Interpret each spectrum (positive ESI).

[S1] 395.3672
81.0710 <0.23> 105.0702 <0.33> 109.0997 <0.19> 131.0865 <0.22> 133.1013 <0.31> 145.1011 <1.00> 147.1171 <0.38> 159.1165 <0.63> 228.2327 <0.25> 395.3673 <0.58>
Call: C29H47+; most likely C29H50O2 as [M+H-2H2O]+. No structure assigned. It comes off at 619 s.
Peaks:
81.0710 = C6H9+
105.0702 = C8H9+
109.0997 = C8H13+
131.0865 = C10H11+
133.1013 = C10H13+
145.1011 = C11H13+
147.1171 = C11H15+
159.1165 = C12H15+
395.3673 = C29H47+ (precursor)

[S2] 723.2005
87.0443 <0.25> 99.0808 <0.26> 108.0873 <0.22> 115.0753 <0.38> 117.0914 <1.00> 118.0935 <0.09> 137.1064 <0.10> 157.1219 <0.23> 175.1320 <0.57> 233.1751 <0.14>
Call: Low-mass fragments fit 87.0443 C4H7O2+. It comes off at 621 s.

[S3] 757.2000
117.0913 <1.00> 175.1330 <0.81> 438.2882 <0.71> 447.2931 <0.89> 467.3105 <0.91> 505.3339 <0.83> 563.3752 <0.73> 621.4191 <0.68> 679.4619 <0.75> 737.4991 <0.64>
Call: Unassigned. It comes off at 653 s.

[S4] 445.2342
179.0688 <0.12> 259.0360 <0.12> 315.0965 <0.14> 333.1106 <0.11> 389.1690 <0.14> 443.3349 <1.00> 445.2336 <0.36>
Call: Tentative composition C20H39NaO7P+. It comes off at 600 s.

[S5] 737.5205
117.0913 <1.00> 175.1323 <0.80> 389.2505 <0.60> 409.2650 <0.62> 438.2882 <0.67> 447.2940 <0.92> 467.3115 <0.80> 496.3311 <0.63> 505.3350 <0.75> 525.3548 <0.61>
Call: A weak lead: SM 36:6;O3, C41H73N2O7P, [M+H]+. This scan alone may not settle the call. It comes off at 610 s.
Peaks:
117.0913 = C6H13O2+
175.1323 = C9H19O3+
409.2650 = C22H38N2O3P+
447.2940 = C22H44N2O5P+

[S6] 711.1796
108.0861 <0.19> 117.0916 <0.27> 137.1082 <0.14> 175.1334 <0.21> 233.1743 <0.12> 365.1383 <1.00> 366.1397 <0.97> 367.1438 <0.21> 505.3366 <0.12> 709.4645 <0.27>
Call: Low-mass fragments fit 137.1082 C8H13N2+. It comes off at 601 s.

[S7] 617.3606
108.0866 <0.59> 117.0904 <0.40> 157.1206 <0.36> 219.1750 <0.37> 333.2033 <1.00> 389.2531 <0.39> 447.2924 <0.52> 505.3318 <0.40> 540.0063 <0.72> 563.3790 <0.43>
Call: Unknown. It comes off at 651 s.

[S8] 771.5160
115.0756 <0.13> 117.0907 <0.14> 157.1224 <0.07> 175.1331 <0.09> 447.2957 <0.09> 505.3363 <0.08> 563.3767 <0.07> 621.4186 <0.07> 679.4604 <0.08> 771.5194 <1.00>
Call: Tentative composition C42H76O10P+. It comes off at 584 s.
Peaks:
115.0756 = C6H11O2+
117.0907 = C6H13O2+
157.1224 = C9H17O2+
175.1331 = C9H19O3+
679.4604 = C35H68O10P+ (loss of C7H8)
771.5194 = C42H76O10P+ (precursor)

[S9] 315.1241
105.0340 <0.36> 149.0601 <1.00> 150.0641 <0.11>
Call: [M+H]+ of C18H18O5; probably Diethylene glycol dibenzoate, O=C(OCCOCCOC(=O)c1ccccc1)c1ccccc1 or a near isomer. It comes off at 582 s.
Structure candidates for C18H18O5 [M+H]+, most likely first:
Diethylene glycol dibenzoate, O=C(OCCOCCOC(=O)c1ccccc1)c1ccccc1 (45%)
something else (55%)
Peaks:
105.0340 = C7H5O+
149.0601 = C9H9O2+ (loss of C9H10O3)

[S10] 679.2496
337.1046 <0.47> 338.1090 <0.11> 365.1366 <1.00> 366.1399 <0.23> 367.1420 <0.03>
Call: Formula candidates: C29H43O18+ 0.09. It comes off at 582 s.

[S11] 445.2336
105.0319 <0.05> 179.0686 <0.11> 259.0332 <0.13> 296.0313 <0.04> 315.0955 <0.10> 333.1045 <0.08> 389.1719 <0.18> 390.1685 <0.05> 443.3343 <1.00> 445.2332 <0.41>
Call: Tentative composition C20H39NaO7P+. It comes off at 640 s.

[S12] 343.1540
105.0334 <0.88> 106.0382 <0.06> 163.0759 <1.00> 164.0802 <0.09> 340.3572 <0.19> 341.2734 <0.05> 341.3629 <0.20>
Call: Tentatively Di(propylene glycol) dibenzoate, CC(COCC(C)OC(=O)c1ccccc1)OC(=O)c1ccccc1 (C20H22O5, [M+H]+). It comes off at 585 s.
Structure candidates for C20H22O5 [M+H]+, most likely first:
Di(propylene glycol) dibenzoate, CC(COCC(C)OC(=O)c1ccccc1)OC(=O)c1ccccc1 (60%)
2-(2-benzoyloxypropoxy)propyl benzoate, CC(COC(=O)c1ccccc1)OCC(C)OC(=O)c1ccccc1 (11%)
3-(3-benzoyloxypropoxy)propyl benzoate, O=C(OCCCOCCCOC(=O)c1ccccc1)c1ccccc1 (10%)
2-(1-benzoyloxypropan-2-yloxy)propyl benzoate, CC(COC(=O)c1ccccc1)OC(C)COC(=O)c1ccccc1 (9%)
something else (10%)
Peaks:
105.0334 = C7H5O+
163.0759 = C10H11O2+ (loss of C10H12O3)

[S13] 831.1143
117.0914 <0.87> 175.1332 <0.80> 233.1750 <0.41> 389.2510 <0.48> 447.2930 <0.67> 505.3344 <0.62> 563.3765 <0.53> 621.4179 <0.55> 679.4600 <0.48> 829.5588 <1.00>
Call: No annotation. It comes off at 606 s.

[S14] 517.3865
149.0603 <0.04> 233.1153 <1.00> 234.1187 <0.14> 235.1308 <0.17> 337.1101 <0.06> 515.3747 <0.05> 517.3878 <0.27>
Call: C30H54NaO5+; most likely C30H54O5 as [M+Na]+. No structure assigned. It comes off at 586 s.
Peaks:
149.0603 = C9H9O2+
517.3878 = C30H54NaO5+ (precursor)

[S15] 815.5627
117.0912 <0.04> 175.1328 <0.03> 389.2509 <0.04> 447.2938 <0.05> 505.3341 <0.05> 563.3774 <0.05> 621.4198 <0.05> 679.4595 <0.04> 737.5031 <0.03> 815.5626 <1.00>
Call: Tentative composition C46H81NaO8P+. This ion alone may not settle the call. It comes off at 594 s.

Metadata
Organism: Homo sapiens
Instrument: maXis
Preparation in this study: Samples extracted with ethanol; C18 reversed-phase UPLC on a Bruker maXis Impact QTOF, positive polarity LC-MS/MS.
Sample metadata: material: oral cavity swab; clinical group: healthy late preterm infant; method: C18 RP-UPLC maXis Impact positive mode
